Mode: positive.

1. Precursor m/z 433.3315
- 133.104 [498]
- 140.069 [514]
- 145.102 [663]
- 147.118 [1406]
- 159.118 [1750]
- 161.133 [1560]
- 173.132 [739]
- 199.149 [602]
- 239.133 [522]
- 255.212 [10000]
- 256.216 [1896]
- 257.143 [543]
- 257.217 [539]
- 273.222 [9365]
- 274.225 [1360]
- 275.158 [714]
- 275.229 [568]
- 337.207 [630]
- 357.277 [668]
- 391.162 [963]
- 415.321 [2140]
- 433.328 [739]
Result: The ion is C27H45O4+. A better scan would help confirm this. RT 7.2 min.

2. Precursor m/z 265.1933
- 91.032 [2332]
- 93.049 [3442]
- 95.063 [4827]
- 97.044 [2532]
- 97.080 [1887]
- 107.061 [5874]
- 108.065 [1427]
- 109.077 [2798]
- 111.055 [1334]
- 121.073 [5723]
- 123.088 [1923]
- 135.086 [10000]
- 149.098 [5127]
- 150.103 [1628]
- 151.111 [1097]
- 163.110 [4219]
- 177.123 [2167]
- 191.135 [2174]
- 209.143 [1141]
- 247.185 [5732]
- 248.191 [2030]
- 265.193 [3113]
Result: Unknown. RT 7.7 min.

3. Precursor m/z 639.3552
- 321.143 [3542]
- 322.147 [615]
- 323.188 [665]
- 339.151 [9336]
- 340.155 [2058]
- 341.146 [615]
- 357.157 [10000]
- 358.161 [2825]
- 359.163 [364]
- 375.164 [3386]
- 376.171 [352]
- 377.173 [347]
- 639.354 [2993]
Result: Tentative composition C35H48FN4O6+. RT 7.7 min.
Ranked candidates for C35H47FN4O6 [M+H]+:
- 16% CC(CC1CCCCC1)C(=O)N1CCC(O)(Cn2cc(C(=O)N3CCN(C(=O)O)CC3)c(-c3ccccc3F)cc2=O)C(C)(C)C1
- 84% other

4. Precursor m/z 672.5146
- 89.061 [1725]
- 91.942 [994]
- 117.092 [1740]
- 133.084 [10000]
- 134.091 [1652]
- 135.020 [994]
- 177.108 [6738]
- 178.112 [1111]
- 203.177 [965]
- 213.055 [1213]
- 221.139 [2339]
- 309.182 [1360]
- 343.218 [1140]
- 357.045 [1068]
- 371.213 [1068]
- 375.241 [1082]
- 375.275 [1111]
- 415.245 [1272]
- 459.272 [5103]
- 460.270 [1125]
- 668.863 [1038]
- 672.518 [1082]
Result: Small ions: 117.092 C6H13O2+, 89.061 C4H9O2+. Possible markers: 89.061 (polyethylene glycol unit). RT 8.9 min.

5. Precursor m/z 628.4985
- 117.089 [1177] <C6H13O2+>
- 129.094 [1127]
- 133.086 [10000] <C6H13O3+>
- 165.134 [1127]
- 177.113 [9297] <C11H15NO+•>
- 178.127 [2517]
- 180.023 [1323]
- 182.998 [1095]
- 221.137 [4854] <C10H21O5+>
- 239.187 [1307]
- 265.163 [1177] <C12H25O6+>
- 301.145 [2418]
- 317.248 [1127] <C21H33O2+>
- 328.218 [1177]
- 331.221 [1422]
- 371.227 [3252] <C16H35O9+>
- 415.256 [7632]
- 416.256 [2321]
- 510.196 [1078]
- 547.426 [1177]
- 575.415 [1111]
- 628.491 [1666] <precursor>
Result: Tentative composition C32H70NO10+. RT 8.9 min.

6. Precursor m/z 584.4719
- 89.060 [980] <C4H9O2+>
- 131.069 [1387] <C6H11O3+>
- 133.086 [10000] <C6H13O3+>
- 134.091 [1666]
- 161.117 [938] <C8H17O3+>
- 175.098 [1050] <C11H13NO+•>
- 177.112 [8672] <C8H17O4+>
- 177.148 [994] <C9H21O3+>
- 195.126 [1149] <C11H17NO2+•>
- 197.227 [938] <C14H29+>
- 221.138 [1274] <C10H21O5+>
- 281.238 [952]
- 283.175 [1359] <C12H27O7+>
- 293.183 [980]
- 327.205 [2059]
- 335.207 [1064]
- 345.144 [994]
- 371.228 [7075] <C16H35O9+>
- 372.232 [1512]
- 415.137 [980]
- 445.829 [966]
- 567.361 [1121]
Result: Tentatively CCCCCCCCCCCCCCOCCOCCOCCOCCOCCOCCOCCOCCO or a related isomer (C30H62O9, [M+NH4]+). RT 9.0 min.
Ranked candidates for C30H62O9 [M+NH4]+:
- 68% CCCCCCCCCCCCCCOCCOCCOCCOCCOCCOCCOCCOCCO
- 32% other

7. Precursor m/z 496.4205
- 120.090 [966]
- 133.085 [10000]
- 134.091 [997]
- 135.112 [997]
- 140.071 [997]
- 153.090 [936] <C9H13O2+>
- 171.108 [1212]
- 177.112 [5537]
- 195.120 [2532]
- 202.045 [936]
- 206.160 [936]
- 249.028 [1227]
- 279.103 [1196]
- 283.175 [6597] <C12H27O7+>
- 284.178 [1610]
- 292.918 [981]
- 308.340 [1058]
- 310.024 [966]
- 316.240 [1089]
- 321.211 [936]
- 351.204 [936]
- 428.317 [1043]
Result: Tentative composition C26H58NO7+. RT 9.1 min.
Ranked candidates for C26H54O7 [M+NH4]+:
- 39% 3,6,9,12,15,18-Hexaoxadotriacontan-1-ol, CCCCCCCCCCCCCCOCCOCCOCCOCCOCCOCCO
- 61% other

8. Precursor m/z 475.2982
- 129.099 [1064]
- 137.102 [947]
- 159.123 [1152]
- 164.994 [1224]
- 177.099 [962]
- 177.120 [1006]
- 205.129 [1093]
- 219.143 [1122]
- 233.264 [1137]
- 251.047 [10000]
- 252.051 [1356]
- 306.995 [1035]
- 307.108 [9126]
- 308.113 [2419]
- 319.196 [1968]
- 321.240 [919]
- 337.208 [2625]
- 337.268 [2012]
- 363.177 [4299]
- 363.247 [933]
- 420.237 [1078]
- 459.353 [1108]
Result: Tentative composition C28H44O4P+. Much of the strong signal is not assigned to this ion. RT 9.6 min.

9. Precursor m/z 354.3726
- 107.087 [606]
- 116.104 [909]
- 129.956 [638]
- 137.143 [617]
- 142.120 [714]
- 143.001 [627]
- 151.148 [714] <C11H19+>
- 158.158 [790]
- 160.968 [671]
- 170.007 [757]
- 172.178 [627]
- 173.131 [942]
- 173.985 [704]
- 177.164 [660] <C13H21+>
- 184.993 [704]
- 191.041 [704]
- 198.094 [693]
- 266.287 [671]
- 275.843 [649]
- 284.295 [7021] <C18H38NO+ (loss of C5H10)>
- 285.296 [1169]
- 354.373 [10000] <precursor>
Result: Tentative composition C23H48NO+. RT 12.7 min.

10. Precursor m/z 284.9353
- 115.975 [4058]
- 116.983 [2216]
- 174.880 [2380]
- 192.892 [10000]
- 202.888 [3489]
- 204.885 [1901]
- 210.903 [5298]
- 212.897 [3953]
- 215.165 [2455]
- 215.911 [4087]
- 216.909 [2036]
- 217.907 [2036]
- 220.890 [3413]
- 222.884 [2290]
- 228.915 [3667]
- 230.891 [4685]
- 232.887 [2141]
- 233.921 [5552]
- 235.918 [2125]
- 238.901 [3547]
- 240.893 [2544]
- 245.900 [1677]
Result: Reads as inorganic or metal-containing ion. RT 15.9 min.

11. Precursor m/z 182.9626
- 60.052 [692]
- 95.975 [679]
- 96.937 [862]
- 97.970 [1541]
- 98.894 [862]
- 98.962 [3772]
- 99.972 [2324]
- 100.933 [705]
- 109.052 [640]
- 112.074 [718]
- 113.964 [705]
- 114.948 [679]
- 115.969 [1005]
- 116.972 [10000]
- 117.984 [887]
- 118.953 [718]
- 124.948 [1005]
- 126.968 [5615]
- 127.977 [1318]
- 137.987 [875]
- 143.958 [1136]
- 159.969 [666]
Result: Reads as inorganic or metal-containing ion. RT 16.3 min.

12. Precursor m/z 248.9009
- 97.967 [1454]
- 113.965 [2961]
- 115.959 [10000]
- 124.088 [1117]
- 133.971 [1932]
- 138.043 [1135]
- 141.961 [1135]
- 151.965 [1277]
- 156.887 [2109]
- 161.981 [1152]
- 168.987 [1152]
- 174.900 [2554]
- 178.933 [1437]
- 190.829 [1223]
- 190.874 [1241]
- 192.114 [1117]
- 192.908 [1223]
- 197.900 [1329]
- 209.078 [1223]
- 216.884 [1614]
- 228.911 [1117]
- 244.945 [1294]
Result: Reads as inorganic or metal-containing ion. A better scan would help confirm this. RT 16.7 min.

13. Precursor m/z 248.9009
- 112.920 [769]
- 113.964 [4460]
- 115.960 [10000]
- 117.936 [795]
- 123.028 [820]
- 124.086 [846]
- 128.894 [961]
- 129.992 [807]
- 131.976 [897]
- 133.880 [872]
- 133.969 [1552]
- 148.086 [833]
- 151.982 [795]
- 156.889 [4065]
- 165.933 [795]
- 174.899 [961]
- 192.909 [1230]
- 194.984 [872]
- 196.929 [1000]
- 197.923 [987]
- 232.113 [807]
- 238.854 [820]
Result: Reads as inorganic or metal-containing ion. A better scan would help confirm this. RT 16.7 min.

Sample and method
Species: Homo sapiens
Mass spectrometer: maXis
Preparation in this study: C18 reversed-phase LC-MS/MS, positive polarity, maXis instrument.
Sample: method: C18 LC-MS/MS, positive mode, maXis; clinical group: inflammatory bowel disease; material: stool
Dataset: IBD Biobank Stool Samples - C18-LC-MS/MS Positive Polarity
